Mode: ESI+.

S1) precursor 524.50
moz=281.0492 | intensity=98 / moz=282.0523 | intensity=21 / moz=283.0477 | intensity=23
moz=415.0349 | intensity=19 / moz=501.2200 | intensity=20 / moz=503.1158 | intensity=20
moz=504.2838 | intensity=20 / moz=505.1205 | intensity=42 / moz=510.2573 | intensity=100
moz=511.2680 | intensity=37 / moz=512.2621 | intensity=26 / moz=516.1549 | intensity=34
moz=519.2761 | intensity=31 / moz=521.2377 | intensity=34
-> Likely siloxane background ion. This scan alone may not settle the call. Eluted at 861 s.

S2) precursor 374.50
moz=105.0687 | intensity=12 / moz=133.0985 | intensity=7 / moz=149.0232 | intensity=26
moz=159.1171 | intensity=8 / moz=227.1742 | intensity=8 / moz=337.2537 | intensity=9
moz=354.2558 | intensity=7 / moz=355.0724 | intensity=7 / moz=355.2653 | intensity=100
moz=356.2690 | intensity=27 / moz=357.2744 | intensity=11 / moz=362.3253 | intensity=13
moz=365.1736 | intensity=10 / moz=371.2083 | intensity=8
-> Likely siloxane background ion. This scan alone may not settle the call. Eluted at 855 s.

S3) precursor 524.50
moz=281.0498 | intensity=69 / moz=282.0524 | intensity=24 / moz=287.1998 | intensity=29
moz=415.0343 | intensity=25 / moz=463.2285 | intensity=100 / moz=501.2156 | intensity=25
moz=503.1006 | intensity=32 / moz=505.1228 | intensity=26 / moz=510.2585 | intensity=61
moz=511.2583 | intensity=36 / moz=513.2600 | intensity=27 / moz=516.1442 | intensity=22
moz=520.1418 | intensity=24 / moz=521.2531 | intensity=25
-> Likely siloxane background ion. This scan alone may not settle the call. Eluted at 864 s.

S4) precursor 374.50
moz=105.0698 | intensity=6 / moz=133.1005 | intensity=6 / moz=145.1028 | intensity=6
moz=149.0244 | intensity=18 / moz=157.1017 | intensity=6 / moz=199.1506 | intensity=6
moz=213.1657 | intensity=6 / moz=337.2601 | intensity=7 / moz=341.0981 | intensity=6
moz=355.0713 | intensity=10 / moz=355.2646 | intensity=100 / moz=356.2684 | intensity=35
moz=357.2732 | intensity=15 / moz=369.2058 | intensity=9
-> Likely siloxane background ion. This scan alone may not settle the call. Eluted at 850 s.

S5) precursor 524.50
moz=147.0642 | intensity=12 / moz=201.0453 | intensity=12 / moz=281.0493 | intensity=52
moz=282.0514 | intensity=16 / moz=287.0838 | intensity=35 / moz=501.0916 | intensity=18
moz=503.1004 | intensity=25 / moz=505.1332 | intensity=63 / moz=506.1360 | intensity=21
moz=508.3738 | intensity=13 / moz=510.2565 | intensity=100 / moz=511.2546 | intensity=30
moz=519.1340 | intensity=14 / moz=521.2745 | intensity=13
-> Likely siloxane background ion. This scan alone may not settle the call. Eluted at 850 s.

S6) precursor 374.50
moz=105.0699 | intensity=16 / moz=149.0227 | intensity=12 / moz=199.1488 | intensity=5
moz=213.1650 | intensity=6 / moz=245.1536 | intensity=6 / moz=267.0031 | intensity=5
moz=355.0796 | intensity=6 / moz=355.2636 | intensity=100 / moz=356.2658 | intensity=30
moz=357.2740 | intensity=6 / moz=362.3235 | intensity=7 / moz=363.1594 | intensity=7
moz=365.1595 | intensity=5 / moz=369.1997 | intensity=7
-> Likely siloxane background ion. This scan alone may not settle the call. Eluted at 854 s.

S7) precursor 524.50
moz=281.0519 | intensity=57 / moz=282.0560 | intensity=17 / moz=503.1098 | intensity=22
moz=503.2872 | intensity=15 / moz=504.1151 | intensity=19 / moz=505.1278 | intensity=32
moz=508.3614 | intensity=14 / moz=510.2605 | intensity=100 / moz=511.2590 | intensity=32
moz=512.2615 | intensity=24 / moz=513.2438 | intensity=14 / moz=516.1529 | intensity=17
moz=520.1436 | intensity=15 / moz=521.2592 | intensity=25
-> Likely siloxane background ion. This scan alone may not settle the call. Eluted at 859 s.

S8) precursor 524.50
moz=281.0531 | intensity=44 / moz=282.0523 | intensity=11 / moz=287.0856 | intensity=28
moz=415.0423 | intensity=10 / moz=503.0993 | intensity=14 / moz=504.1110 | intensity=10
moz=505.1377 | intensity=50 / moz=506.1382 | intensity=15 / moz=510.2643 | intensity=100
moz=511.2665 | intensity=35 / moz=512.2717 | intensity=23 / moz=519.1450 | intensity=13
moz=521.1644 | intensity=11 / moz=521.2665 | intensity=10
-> Likely siloxane background ion. This scan alone may not settle the call. Eluted at 852 s.

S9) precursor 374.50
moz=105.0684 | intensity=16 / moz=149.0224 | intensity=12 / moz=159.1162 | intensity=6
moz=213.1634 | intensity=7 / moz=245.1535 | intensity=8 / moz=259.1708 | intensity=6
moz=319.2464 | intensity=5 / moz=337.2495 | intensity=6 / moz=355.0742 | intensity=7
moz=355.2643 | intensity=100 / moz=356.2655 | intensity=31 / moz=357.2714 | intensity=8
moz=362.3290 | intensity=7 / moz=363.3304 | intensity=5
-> Likely siloxane background ion. This scan alone may not settle the call. Eluted at 852 s.

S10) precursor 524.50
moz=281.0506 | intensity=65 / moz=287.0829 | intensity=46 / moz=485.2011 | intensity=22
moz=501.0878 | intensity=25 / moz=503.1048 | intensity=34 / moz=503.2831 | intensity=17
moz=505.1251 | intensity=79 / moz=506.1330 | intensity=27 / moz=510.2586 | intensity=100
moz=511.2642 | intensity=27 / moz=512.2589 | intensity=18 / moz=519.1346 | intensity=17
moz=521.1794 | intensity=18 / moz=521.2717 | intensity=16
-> Likely siloxane background ion. This scan alone may not settle the call. Eluted at 850 s.

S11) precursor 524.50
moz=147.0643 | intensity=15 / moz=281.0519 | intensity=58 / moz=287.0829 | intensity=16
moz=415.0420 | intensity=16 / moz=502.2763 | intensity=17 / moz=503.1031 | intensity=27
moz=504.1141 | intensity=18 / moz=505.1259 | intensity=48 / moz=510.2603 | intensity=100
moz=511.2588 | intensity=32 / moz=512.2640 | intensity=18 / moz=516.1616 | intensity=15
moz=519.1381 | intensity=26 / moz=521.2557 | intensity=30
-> Likely siloxane background ion. This scan alone may not settle the call. Eluted at 858 s.

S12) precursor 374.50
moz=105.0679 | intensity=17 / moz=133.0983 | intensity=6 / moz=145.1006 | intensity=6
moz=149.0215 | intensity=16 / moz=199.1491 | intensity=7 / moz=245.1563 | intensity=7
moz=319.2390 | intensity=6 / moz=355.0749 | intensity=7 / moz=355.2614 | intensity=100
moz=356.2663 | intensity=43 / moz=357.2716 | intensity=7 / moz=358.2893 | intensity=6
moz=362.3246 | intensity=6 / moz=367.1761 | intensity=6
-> Likely siloxane background ion. This scan alone may not settle the call. Eluted at 852 s.

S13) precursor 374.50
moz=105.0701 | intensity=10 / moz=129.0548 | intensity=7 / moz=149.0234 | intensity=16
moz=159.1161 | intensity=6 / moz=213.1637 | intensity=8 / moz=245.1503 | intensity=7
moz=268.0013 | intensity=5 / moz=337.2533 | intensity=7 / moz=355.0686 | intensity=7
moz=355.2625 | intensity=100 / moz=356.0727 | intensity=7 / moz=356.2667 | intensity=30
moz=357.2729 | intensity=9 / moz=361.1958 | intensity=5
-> Likely siloxane background ion. This scan alone may not settle the call. Eluted at 851 s.

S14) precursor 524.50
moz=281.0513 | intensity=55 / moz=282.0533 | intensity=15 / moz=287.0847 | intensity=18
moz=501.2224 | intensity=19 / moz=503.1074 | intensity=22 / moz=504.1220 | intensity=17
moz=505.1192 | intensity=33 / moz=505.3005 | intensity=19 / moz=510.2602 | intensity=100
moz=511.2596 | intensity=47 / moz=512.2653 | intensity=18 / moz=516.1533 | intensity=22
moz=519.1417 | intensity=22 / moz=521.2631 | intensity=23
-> Likely siloxane background ion. This scan alone may not settle the call. Eluted at 860 s.

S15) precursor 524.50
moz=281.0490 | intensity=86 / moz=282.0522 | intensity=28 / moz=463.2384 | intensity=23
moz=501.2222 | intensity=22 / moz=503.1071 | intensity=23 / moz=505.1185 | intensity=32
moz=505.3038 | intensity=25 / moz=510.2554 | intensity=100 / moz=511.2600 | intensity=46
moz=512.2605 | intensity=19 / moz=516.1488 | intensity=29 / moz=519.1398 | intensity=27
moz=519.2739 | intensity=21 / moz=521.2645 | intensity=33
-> Likely siloxane background ion. This scan alone may not settle the call. Eluted at 862 s.

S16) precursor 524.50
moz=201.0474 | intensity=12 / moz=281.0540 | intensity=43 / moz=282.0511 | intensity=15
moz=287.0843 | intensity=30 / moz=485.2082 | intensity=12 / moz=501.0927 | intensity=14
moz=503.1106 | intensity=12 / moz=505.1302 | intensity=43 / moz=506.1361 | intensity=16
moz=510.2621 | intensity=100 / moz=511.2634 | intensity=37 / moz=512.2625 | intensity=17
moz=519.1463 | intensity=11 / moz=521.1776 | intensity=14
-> Likely siloxane background ion. This scan alone may not settle the call. Eluted at 851 s.

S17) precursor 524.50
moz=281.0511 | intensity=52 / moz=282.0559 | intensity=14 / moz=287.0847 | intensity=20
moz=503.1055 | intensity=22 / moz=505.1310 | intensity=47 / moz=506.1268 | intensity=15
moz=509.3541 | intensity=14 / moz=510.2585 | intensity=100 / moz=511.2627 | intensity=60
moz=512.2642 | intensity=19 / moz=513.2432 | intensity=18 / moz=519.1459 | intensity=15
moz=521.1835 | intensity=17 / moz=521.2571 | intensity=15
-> Likely siloxane background ion. This scan alone may not settle the call. Eluted at 856 s.

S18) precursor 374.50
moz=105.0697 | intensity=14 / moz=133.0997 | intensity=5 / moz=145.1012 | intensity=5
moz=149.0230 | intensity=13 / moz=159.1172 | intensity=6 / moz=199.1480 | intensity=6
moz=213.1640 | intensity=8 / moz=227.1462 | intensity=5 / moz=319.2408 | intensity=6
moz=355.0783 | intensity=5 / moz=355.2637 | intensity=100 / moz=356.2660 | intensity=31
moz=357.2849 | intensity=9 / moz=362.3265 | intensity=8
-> Likely siloxane background ion. This scan alone may not settle the call. Eluted at 853 s.

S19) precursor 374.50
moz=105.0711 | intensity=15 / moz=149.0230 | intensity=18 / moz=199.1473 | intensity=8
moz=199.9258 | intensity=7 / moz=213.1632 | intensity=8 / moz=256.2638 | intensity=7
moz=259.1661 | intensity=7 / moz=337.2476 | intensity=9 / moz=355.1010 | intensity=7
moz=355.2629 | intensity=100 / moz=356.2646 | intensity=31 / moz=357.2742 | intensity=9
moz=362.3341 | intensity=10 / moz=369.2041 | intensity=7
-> Likely siloxane background ion. This scan alone may not settle the call. Eluted at 854 s.

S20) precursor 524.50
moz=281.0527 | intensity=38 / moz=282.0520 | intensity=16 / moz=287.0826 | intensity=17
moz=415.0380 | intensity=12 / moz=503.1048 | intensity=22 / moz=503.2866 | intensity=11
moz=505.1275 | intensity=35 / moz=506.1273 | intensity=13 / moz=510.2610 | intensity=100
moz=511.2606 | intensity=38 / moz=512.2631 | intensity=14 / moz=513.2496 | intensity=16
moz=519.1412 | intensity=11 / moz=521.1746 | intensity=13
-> Likely siloxane background ion. This scan alone may not settle the call. Eluted at 855 s.

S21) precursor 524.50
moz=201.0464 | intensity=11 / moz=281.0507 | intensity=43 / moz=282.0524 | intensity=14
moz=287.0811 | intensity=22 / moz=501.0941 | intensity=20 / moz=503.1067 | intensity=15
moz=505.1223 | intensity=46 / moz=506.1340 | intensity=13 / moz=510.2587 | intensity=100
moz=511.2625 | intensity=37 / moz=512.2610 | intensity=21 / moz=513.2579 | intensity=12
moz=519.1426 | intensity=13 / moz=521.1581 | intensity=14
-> Likely siloxane background ion. This scan alone may not settle the call. Eluted at 854 s.

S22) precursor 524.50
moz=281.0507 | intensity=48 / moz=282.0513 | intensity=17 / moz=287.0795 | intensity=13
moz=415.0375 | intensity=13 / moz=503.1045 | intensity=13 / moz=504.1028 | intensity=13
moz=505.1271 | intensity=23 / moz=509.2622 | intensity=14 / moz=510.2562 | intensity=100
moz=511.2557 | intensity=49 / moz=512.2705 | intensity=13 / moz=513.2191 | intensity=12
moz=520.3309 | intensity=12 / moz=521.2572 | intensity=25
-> Likely siloxane background ion. This scan alone may not settle the call. Eluted at 857 s.

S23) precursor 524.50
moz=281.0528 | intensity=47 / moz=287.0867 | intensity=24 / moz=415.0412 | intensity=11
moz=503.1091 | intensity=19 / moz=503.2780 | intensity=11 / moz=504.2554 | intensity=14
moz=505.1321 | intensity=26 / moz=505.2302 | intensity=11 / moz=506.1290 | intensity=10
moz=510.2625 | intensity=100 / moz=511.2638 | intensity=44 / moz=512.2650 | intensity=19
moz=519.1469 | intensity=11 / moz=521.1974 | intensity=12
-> Likely siloxane background ion. This scan alone may not settle the call. Eluted at 855 s.

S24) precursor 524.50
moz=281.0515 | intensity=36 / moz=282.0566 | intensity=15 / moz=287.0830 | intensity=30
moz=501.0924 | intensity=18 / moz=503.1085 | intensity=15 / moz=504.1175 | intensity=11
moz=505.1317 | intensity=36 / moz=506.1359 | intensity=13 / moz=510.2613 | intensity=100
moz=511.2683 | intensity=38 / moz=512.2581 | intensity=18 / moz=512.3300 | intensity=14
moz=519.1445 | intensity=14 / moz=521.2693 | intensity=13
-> Likely siloxane background ion. This scan alone may not settle the call. Eluted at 853 s.

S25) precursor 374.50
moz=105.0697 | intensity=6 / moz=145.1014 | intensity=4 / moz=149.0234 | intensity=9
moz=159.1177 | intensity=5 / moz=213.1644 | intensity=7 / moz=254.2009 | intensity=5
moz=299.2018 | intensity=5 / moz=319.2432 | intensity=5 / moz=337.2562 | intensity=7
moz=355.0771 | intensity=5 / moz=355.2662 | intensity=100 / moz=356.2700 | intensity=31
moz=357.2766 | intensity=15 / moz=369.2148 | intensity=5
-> Likely siloxane background ion. This scan alone may not settle the call. Eluted at 850 s.

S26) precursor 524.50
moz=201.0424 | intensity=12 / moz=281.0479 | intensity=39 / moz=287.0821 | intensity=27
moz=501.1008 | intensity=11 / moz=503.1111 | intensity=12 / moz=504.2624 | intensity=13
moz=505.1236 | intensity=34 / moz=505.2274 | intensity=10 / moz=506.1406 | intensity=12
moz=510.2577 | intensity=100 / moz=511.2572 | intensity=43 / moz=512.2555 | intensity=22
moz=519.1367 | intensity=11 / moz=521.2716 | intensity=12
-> Likely siloxane background ion. This scan alone may not settle the call. Eluted at 852 s.

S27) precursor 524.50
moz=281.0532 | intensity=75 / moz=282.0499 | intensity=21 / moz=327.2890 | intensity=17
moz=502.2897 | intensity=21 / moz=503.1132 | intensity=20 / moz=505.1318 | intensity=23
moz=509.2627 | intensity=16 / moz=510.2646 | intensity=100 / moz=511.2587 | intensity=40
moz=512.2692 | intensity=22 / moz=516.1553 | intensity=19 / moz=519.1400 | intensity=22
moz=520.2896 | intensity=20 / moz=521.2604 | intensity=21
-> Likely siloxane background ion. This scan alone may not settle the call. Eluted at 861 s.

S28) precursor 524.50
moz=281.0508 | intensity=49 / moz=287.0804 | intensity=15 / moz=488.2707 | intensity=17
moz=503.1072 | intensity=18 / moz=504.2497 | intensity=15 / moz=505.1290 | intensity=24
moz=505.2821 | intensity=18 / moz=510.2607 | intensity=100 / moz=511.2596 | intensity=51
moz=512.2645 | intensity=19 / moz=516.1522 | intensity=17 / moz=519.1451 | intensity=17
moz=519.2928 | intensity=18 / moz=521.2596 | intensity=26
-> Likely siloxane background ion. This scan alone may not settle the call. Eluted at 859 s.

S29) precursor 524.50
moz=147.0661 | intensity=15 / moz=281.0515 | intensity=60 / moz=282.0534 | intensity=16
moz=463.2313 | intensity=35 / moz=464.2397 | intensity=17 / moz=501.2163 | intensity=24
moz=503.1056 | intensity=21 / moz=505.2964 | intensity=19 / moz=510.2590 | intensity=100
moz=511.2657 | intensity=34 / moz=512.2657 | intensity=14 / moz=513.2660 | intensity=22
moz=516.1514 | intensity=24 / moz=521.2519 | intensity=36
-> Likely siloxane background ion. This scan alone may not settle the call. Eluted at 863 s.

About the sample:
Organism or sample type: Homo sapiens
Instrument: TripleTOF 5600+
This injection: material: serum; clinical group: NASH without carcinoma; method: SWATH positive mode
Title: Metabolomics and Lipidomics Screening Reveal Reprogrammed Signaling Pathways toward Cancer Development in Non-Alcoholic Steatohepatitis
